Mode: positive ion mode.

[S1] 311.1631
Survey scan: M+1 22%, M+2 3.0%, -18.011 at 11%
{[105.069, 295] [105.073, 322] [107.085, 391](C8H11+) [115.055, 361](C9H7+) [117.071, 299](C9H9+) [119.087, 1000](C9H11+) [129.068, 249] [130.062, 281] [130.067, 659] [131.086, 575](C10H11+) [133.103, 229] [141.072, 311] [143.086, 573](C11H11+) [145.103, 322](C11H13+) [147.081, 232](C10H11O+) [149.132, 305](C11H17+) [155.086, 369](C12H11+) [157.101, 695](C12H13+) [158.073, 245] [159.080, 468](C11H11O+) [159.120, 532] [165.068, 313] [167.085, 434](C13H11+) [169.099, 288] [171.118, 299](C13H15+) [178.078, 275] [183.094, 322] [185.097, 328](C13H13O+) [209.130, 348] [228.882, 262] [240.151, 275] [253.062, 442] [283.204, 227] [295.207, 704] [296.208, 373] [297.129, 249]}
Assignment: Ion formula probably C20H23O3+. This scan alone may not settle the call. Observed at 356 s. Collision energy 15.
Candidates, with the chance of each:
Nafenopin, CC(C)(Oc1ccc(C2CCCc3ccccc32)cc1)C(=O)O as [M+H]+ 0.23
COc1cc(CCC(O)CC(=O)CCc2ccccc2)ccc1O as [M+H-H2O]+ 0.03
not listed 0.74

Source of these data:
Mass spectrometer: Waters SYNAPT G2-S
